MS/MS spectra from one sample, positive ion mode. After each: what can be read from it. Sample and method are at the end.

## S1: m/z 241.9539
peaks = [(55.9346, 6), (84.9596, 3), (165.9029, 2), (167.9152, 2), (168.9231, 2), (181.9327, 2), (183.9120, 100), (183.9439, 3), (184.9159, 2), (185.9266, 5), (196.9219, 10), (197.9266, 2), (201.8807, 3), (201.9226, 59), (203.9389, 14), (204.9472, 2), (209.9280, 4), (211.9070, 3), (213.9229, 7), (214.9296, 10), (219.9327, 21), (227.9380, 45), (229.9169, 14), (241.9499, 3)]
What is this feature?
Likely inorganic or metal-containing ion. (p = 0.80). Eluted at 293 s.

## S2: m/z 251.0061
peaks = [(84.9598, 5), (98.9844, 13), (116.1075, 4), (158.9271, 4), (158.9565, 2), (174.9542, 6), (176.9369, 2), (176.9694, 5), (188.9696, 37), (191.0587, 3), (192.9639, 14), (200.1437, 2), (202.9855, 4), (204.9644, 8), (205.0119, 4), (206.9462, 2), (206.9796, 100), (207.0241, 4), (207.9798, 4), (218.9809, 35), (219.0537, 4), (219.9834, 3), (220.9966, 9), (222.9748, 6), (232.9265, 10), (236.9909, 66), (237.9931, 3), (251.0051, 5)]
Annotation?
Likely inorganic or metal-containing ion. (p = 0.80). Eluted at 293 s.

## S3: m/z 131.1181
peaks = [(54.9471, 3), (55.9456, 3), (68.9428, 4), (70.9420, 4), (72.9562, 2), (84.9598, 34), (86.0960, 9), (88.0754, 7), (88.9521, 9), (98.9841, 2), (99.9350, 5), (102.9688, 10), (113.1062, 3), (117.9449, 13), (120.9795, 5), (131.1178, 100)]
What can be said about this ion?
Likely inorganic or metal-containing ion. (p = 0.80). Eluted at 293 s.

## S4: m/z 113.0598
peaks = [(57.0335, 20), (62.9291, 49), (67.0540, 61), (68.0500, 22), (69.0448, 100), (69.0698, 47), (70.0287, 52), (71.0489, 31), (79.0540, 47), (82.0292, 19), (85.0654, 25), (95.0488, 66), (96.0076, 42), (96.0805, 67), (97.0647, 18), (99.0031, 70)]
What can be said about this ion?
Likely formula C6H8O2 ([M+H]+, ion C6H9O2+). Eluted at 293 s.

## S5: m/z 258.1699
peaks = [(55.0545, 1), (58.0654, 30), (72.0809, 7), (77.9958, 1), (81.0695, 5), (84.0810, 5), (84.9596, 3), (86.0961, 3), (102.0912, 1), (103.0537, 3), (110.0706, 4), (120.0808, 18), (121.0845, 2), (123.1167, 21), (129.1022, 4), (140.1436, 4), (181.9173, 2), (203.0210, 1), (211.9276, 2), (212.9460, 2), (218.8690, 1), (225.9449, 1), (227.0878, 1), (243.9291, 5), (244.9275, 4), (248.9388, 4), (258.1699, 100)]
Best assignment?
Likely formula C13H23NO4 ([M+H]+, ion C13H24NO4+). (p = 0.74). Eluted at 293 s.
Assigned peaks: m/z 55.0545 C4H7+; m/z 58.0654 C3H8N+; m/z 72.0809 C4H10N+; m/z 81.0695 C6H9+; m/z 84.0810 C5H10N+; m/z 86.0961 C5H12N+; m/z 102.0912 C5H12NO+; m/z 103.0537 C8H7+; m/z 120.0808 C8H10N+; m/z 123.1167 C9H15+; m/z 140.1436 C9H18N+; m/z 258.1699 C13H24NO4+ precursor
Chance of each structure for C13H23NO4 [M+H]+: 4-oxo-4-(2,2,6,6-tetramethylpiperidin-4-yl)oxybutanoic acid, CC1(C)CC(OC(=O)CCC(=O)O)CC(C)(C)N1, p=49%; other, p=51%

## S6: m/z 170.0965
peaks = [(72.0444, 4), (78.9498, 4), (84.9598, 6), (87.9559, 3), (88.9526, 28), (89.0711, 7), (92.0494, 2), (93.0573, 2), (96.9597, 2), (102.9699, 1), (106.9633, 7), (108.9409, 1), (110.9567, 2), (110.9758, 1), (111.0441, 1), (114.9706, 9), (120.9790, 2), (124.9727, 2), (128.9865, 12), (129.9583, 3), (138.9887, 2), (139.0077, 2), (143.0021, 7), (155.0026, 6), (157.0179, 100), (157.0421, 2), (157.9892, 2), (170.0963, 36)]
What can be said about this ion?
Best ion formula, uncertain: C12H12N+. Some main peaks are unassigned, so the spectrum may be mixed. Eluted at 293 s.

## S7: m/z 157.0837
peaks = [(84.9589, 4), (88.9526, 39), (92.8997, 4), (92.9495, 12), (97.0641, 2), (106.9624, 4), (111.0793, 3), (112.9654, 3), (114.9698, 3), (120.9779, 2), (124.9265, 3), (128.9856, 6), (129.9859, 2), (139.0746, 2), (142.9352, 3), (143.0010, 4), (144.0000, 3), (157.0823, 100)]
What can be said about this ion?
Likely inorganic or metal-containing ion. A better scan would help confirm this. (p = 0.78). Eluted at 294 s.

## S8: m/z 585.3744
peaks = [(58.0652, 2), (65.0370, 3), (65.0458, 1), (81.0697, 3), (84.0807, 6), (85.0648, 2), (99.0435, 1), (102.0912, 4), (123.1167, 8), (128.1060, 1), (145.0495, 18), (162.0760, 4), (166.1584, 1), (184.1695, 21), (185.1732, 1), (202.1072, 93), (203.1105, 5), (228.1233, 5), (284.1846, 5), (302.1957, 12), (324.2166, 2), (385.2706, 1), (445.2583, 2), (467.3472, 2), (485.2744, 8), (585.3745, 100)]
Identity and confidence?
Likely formula C30H52N2O9 ([M+H]+, ion C30H53N2O9+). (p = 0.78). Eluted at 294 s.
Assigned peaks: m/z 84.0807 C5H10N+; m/z 102.0912 C5H12NO+; m/z 123.1167 C9H15+; m/z 145.0495 C6H9O4+; m/z 162.0760 C6H12NO4+; m/z 184.1695 C11H22NO+; m/z 202.1072 C9H16NO4+; m/z 228.1233 C11H18NO4+; m/z 284.1846 C15H26NO4+; m/z 302.1957 C15H28NO5+; m/z 485.2744 C25H41O9+; m/z 585.3745 C30H53N2O9+ precursor
Chance of each structure for C30H52N2O9 [M+H]+: CC1(C)CC(O)CC(C)(C)N1CCOC(=O)CCC(=O)OC1CC(C)(C)N(CCOC(=O)CCC(=O)O)C(C)(C)C1 (in silico), p=16%; other, p=84%

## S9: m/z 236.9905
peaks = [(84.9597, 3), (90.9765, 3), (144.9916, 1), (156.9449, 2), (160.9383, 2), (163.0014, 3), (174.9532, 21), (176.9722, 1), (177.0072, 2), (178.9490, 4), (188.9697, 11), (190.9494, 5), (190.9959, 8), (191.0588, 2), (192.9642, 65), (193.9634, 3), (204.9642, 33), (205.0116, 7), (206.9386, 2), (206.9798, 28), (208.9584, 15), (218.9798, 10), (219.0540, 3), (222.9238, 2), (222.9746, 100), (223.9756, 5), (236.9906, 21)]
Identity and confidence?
Likely inorganic or metal-containing ion. (p = 0.80). Eluted at 294 s.

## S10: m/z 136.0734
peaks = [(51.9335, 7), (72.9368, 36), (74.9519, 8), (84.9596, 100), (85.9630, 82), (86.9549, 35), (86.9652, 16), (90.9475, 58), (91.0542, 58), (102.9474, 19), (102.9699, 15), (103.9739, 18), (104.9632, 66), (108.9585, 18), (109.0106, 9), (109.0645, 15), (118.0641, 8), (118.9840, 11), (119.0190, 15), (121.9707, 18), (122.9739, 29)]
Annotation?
Likely inorganic or metal-containing ion. (p = 0.80). Eluted at 294 s.

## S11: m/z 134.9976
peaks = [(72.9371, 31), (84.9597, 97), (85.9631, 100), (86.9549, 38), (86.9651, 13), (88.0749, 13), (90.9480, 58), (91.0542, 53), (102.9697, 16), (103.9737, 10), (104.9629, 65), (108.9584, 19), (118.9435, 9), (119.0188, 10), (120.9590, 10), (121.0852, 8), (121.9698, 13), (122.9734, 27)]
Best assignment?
Likely inorganic or metal-containing ion. (p = 0.80). Eluted at 294 s.

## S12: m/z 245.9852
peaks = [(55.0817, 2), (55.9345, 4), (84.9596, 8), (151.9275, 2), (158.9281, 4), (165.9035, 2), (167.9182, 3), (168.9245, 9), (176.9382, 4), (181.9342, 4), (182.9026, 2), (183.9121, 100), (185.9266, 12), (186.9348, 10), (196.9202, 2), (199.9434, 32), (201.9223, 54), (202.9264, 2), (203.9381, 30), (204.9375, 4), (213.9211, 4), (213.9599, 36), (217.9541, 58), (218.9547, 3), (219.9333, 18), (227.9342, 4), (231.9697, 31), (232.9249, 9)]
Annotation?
Likely inorganic or metal-containing ion. (p = 0.80). Eluted at 294 s.

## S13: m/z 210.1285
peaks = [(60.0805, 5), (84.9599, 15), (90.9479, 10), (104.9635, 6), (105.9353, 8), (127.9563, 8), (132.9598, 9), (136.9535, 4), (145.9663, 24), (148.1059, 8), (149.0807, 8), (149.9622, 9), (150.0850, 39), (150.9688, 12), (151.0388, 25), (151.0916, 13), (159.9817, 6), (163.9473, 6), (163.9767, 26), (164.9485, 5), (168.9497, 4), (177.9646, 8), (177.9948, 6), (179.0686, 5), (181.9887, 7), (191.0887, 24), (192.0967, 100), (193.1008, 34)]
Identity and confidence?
No confident formula. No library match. Eluted at 295 s.

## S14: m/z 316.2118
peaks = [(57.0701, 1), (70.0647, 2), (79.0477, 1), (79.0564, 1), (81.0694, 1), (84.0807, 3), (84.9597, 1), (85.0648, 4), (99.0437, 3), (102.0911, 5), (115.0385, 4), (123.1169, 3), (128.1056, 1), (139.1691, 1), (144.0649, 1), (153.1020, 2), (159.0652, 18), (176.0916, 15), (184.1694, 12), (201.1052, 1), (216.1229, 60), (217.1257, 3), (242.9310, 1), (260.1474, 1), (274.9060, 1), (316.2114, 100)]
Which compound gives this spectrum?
[M+H]+ of C16H29NO5; best candidate, uncertain: COC(=O)CCC(=O)OCCN1C(C)(C)CC(O)CC1(C)C. (p = 0.65). Eluted at 295 s.
Assigned peaks: m/z 70.0647 C4H8N+; m/z 84.0807 C5H10N+; m/z 85.0648 C5H9O+; m/z 99.0437 C5H7O2+; m/z 102.0911 C5H12NO+; m/z 115.0385 C5H7O3+; m/z 123.1169 C9H15+; m/z 159.0652 C7H11O4+; m/z 176.0916 C7H14NO4+; m/z 184.1694 C11H22NO+; m/z 216.1229 C10H18NO4+; m/z 316.2114 C16H30NO5+ precursor
Chance of each structure for C16H29NO5 [M+H]+: COC(=O)CCC(=O)OCCN1C(C)(C)CC(O)CC1(C)C, p=65%; C=C(CC(=O)OC)OOCCN1C(C)(C)CC(O)CC1(C)C, p=6%; COC(=O)CCC(=O)OCCN1C(C)(C)CCC(O)C1(C)C, p=3%; other, p=26%

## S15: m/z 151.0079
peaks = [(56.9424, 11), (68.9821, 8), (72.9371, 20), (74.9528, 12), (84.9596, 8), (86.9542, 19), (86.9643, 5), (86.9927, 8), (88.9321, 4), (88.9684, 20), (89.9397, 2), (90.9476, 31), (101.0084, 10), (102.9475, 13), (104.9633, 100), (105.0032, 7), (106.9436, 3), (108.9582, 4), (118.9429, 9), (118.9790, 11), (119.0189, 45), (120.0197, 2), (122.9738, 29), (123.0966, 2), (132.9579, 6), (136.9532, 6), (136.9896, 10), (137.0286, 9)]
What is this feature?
Likely inorganic or metal-containing ion. (p = 0.80). Eluted at 295 s.

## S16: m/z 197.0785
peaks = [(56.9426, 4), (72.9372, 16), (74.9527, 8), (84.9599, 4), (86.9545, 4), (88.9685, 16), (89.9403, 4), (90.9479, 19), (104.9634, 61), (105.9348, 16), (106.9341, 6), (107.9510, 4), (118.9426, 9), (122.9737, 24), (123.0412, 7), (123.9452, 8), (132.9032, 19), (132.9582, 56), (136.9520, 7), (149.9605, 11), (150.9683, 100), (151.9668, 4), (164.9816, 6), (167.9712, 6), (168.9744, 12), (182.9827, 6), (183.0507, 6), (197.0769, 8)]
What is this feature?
Likely inorganic or metal-containing ion. (p = 0.80). Eluted at 295 s.

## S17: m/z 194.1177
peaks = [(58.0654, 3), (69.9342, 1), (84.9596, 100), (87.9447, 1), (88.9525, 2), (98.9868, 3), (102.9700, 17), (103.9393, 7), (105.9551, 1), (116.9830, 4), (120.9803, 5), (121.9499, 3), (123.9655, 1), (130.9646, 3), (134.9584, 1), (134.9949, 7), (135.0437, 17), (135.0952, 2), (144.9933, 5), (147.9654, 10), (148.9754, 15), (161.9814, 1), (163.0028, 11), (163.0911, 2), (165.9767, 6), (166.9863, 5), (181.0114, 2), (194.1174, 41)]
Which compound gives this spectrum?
Best ion formula, uncertain: C11H16NO2+. This spectrum alone may not be enough to confirm it. Some main peaks are unassigned, so the spectrum may be mixed. Eluted at 295 s.

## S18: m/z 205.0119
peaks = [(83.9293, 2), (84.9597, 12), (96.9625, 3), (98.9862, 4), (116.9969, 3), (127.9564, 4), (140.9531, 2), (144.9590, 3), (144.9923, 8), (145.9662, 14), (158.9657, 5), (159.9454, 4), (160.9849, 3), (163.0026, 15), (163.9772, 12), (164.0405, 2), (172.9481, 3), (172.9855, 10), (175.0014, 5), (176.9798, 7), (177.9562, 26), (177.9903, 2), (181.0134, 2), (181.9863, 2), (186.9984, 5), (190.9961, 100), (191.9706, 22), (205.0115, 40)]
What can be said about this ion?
Likely inorganic or metal-containing ion. (p = 0.80). Eluted at 296 s.

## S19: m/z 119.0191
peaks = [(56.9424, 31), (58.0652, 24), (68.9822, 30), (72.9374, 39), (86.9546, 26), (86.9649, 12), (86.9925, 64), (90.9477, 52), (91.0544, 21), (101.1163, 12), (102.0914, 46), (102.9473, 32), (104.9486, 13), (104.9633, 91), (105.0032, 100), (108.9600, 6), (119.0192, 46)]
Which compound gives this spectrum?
Neutral losses: CH4O to 86.9925. No confident formula. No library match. Eluted at 296 s.

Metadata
Species: Mus musculus
Instrument: Q Exactive HF
Material: pancreatic islets
Study: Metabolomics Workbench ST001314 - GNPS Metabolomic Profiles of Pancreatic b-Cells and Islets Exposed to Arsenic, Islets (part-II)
